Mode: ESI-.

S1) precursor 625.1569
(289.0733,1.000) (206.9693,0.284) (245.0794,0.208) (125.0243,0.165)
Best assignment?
Best ion formula, uncertain: C31H29O14-.
Fragment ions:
  m/z 289.0733 C15H13O6-

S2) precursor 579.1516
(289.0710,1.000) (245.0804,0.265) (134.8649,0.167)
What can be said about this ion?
Best ion formula, uncertain: C30H27O12-.
Fragment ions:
  m/z 289.0710 C15H13O6-

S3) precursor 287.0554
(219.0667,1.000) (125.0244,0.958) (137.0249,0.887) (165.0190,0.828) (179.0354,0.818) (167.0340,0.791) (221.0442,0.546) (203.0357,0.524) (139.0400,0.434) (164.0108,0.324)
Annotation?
C15H11O6-; most likely C15H12O6 as [M-H]-. No structure assigned.
Fragment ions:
  m/z 137.0249 C7H5O3-
  m/z 139.0400 C7H7O3-
  m/z 165.0190 C8H5O4-
  m/z 179.0354 C9H7O4-
  m/z 203.0357 C11H7O4- (loss of C4H4O2)
Candidates, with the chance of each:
  O=C1C=CC(C2Oc3cc(O)cc(O)c3CC2O)=CC1=O as [M-H]-, p=0.12
  Epigallocatechin, Oc1cc(O)c2c(c1)OC(c1cc(O)c(O)c(O)c1)C(O)C2 as [M-H-H2O]-, p=0.10
  none of these, p=0.78

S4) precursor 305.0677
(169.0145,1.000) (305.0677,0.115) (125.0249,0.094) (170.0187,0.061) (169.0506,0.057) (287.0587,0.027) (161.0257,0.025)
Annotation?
C15H13O7-; most likely C15H14O7 as [M-H]-. No structure assigned.
Fragment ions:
  m/z 169.0145 C7H5O5-
  m/z 169.0506 C8H9O4-
  m/z 305.0677 C15H13O7- (precursor)

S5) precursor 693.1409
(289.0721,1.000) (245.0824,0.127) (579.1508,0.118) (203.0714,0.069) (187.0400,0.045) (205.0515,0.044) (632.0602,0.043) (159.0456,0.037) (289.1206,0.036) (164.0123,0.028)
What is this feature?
Ranked ion formulas (unconfirmed): C29H29N2O18- 0.34.

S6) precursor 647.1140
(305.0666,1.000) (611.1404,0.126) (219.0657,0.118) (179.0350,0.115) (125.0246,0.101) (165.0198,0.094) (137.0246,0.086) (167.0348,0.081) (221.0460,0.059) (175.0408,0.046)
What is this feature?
C30H28ClO14-; most likely C30H28O14 as [M+Cl]-. No structure assigned.
Fragment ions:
  m/z 137.0246 C7H5O3-
  m/z 165.0198 C8H5O4-
  m/z 167.0348 C8H7O4-
  m/z 175.0408 C10H7O3-
  m/z 179.0350 C9H7O4-
  m/z 219.0657 C12H11O4-
  m/z 221.0460 C11H9O5-
  m/z 611.1404 C30H27O14- (loss of HCl)
Candidates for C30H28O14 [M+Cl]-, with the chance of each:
  Oc1cc(O)c(CC(O)C(c2cc(O)c(O)c(O)c2)c2c(O)cc(O)c3c2OC(c2cc(O)c(O)c(O)c2)C(O)C3)c(O)c1, p=0.10
  Oc1cc(O)c(CC(O)C(c2cc(O)c(O)c(O)c2)c2c(O)cc3c(c2O)CC(O)C(c2cc(O)c(O)c(O)c2)O3)c(O)c1, p=0.08
  none of these, p=0.82

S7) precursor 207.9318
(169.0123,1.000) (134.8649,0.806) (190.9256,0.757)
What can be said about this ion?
Likely inorganic or metal-containing ion.

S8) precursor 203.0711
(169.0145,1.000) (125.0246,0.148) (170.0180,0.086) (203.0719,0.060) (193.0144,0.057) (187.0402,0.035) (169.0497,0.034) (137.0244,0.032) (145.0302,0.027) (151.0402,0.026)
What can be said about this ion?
Best ion formula, uncertain: C12H11O3-. Much of the strong signal is not assigned to this ion.

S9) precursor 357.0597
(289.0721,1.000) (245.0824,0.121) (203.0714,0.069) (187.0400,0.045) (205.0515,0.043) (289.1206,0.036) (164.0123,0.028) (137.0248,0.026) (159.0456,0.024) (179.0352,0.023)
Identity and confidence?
Ranked ion formulas (unconfirmed): C18H13O8- 0.50.

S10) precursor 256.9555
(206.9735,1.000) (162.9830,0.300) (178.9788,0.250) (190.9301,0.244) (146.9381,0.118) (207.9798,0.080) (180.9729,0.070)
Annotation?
Likely inorganic or metal-containing ion.

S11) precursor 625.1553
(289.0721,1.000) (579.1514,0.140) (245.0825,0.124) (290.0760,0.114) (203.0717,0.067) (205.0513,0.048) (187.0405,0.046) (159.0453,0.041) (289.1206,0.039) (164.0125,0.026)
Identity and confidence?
Best ion formula, uncertain: C31H29O14-.
Fragment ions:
  m/z 159.0453 C10H7O2-
  m/z 187.0405 C11H7O3-
  m/z 203.0717 C12H11O3-
  m/z 205.0513 C11H9O4-
  m/z 245.0825 C14H13O4-
  m/z 289.0721 C15H13O6-
  m/z 579.1514 C30H27O12- (loss of CH2O2)

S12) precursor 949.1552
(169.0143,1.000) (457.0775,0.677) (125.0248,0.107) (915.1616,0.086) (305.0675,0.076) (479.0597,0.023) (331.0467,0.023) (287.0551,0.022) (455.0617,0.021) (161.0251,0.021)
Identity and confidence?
C40H37O27-; most likely C40H38O27 as [M-H]-. No structure assigned.
Fragment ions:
  m/z 169.0143 C7H5O5-
  m/z 305.0675 C15H13O7-
  m/z 457.0775 C22H17O11-

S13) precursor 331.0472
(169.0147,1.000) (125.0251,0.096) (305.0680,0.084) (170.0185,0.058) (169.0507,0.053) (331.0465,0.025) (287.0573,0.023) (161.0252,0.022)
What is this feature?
C16H11O8-; most likely C16H12O8 as [M-H]-. No structure assigned.
Fragment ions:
  m/z 169.0147 C7H5O5-
  m/z 331.0465 C16H11O8- (precursor)

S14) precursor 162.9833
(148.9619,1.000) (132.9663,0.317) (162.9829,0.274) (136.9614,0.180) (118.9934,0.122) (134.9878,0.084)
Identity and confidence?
Likely inorganic or metal-containing ion.

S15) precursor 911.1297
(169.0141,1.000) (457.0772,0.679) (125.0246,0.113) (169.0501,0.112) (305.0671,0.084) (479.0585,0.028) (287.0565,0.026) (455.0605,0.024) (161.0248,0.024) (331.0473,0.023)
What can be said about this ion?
Best ion formula, uncertain: C44H31O22-.
Fragment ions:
  m/z 169.0141 C7H5O5-
  m/z 169.0501 C8H9O4-
  m/z 305.0671 C15H13O7-
  m/z 457.0772 C22H17O11-

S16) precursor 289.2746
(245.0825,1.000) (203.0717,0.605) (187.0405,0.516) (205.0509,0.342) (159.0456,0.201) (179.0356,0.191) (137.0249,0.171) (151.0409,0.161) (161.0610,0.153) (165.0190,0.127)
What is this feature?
Ion formula C17H37O3-; adduct and structure open.

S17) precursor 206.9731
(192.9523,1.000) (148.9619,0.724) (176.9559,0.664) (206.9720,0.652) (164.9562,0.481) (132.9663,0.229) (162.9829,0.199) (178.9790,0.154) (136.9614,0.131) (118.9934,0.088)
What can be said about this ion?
Likely inorganic or metal-containing ion.

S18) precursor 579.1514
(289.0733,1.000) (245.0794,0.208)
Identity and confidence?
Best ion formula, uncertain: C30H27O12-.
Fragment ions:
  m/z 289.0733 C15H13O6-

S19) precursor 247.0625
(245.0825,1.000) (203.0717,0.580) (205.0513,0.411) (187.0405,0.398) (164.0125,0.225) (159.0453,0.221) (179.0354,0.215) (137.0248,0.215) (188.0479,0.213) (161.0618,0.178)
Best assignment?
Losses from the precursor: C2H2O to 205.0513, C2H4O2 to 187.0405, C3H2O3 to 161.0618.

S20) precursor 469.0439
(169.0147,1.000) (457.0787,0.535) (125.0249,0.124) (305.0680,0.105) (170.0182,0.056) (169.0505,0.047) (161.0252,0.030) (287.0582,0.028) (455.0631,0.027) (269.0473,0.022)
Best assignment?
Best ion formula, uncertain: C22H13O12-.
Fragment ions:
  m/z 169.0147 C7H5O5-

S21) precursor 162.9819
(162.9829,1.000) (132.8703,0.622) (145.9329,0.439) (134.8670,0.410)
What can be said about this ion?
Likely inorganic or metal-containing ion.

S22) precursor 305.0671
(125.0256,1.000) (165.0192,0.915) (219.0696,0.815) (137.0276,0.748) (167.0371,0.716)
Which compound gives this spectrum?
Likely Epigallocatechin, Oc1cc(O)c2c(c1)OC(c1cc(O)c(O)c(O)c1)C(O)C2 or a close isomer (C15H14O7, [M-H]-). Much of the strong signal is not assigned to this ion.

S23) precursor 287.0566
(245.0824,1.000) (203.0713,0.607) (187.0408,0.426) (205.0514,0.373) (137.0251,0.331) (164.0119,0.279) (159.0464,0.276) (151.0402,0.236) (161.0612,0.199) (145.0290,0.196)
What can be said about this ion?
C15H11O6-; most likely C15H12O6 as [M-H]-. No structure assigned.
Fragment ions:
  m/z 137.0251 C7H5O3-
  m/z 145.0290 C9H5O2-
  m/z 151.0402 C8H7O3-
  m/z 159.0464 C10H7O2-
  m/z 187.0408 C11H7O3-
  m/z 203.0713 C12H11O3- (loss of C3O3)
  m/z 205.0514 C11H9O4- (loss of C4H2O2)

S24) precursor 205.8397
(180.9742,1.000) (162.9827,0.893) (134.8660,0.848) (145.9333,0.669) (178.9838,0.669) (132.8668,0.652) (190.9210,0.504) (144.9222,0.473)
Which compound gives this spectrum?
Likely inorganic or metal-containing ion.

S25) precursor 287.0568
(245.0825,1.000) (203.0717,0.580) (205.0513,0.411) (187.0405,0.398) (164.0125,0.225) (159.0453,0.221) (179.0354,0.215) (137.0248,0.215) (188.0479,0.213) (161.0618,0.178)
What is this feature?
C15H11O6-; most likely C15H12O6 as [M-H]-. No structure assigned.
Fragment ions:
  m/z 137.0248 C7H5O3-
  m/z 159.0453 C10H7O2-
  m/z 179.0354 C9H7O4-
  m/z 187.0405 C11H7O3-
  m/z 188.0479 C11H8O3-•
  m/z 203.0717 C12H11O3- (loss of C3O3)
  m/z 205.0513 C11H9O4- (loss of C4H2O2)

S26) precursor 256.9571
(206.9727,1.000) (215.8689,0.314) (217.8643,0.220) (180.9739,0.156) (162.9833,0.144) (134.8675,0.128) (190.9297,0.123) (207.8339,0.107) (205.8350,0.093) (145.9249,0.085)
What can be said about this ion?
Likely inorganic or metal-containing ion.

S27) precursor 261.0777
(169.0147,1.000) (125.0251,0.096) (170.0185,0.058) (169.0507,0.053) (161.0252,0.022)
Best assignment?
Ranked ion formulas (unconfirmed): C14H13O5- 0.80. Top candidate: [M-H]- of C14H14O5. Under C14H13O5-: fragment formulas: 169.0507 C8H9O4-, 169.0147 C7H5O5-.

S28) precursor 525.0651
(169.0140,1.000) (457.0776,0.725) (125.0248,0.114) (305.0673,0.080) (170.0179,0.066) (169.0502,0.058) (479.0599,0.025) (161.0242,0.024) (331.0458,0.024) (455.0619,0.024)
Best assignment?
Ranked ion formulas (unconfirmed): C21H21N2O10S2- 0.13.

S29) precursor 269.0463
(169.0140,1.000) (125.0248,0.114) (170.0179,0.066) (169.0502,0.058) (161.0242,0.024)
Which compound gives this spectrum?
Best ion formula, uncertain: C15H9O5-.
Fragment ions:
  m/z 169.0140 C7H5O5-

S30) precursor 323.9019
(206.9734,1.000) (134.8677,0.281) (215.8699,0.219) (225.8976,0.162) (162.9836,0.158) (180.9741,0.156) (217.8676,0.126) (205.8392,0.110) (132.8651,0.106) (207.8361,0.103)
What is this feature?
Likely inorganic or metal-containing ion.

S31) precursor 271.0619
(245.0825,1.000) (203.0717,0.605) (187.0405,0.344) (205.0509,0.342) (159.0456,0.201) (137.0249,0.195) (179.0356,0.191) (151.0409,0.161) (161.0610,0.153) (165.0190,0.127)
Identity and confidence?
Ion formula C15H11O5-; adduct and structure open.
Fragment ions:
  m/z 137.0249 C7H5O3-
  m/z 151.0409 C8H7O3-
  m/z 159.0456 C10H7O2-
  m/z 165.0190 C8H5O4-
  m/z 179.0356 C9H7O4- (loss of C6H4O)
  m/z 187.0405 C11H7O3- (loss of C4H4O2)
  m/z 205.0509 C11H9O4- (loss of C4H2O)

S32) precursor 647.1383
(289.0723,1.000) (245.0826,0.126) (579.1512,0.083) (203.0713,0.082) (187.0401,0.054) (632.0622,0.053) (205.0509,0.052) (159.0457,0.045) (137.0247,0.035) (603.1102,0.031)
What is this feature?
Ranked ion formulas (unconfirmed): C26H32O17P- 0.50.

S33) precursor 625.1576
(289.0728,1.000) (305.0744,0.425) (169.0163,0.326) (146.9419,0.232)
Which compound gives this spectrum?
Best ion formula, uncertain: C31H29O14-.
Fragment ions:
  m/z 289.0728 C15H13O6-
  m/z 305.0744 C8H17O12-

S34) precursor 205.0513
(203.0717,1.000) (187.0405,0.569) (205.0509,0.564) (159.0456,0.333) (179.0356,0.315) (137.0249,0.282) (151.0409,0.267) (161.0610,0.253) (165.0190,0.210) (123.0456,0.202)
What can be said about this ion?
Ion formula C11H9O4-; adduct and structure open.
Fragment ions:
  m/z 123.0456 C7H7O2- (loss of C4H2O2)
  m/z 137.0249 C7H5O3- (loss of C4H4O)
  m/z 151.0409 C8H7O3- (loss of C3H2O)
  m/z 159.0456 C10H7O2- (loss of CH2O2)
  m/z 161.0610 C10H9O2- (loss of CO2)
  m/z 165.0190 C8H5O4- (loss of C3H4)
  m/z 179.0356 C9H7O4- (loss of C2H2)
  m/z 187.0405 C11H7O3- (loss of H2O)
  m/z 205.0509 C11H9O4- (precursor)
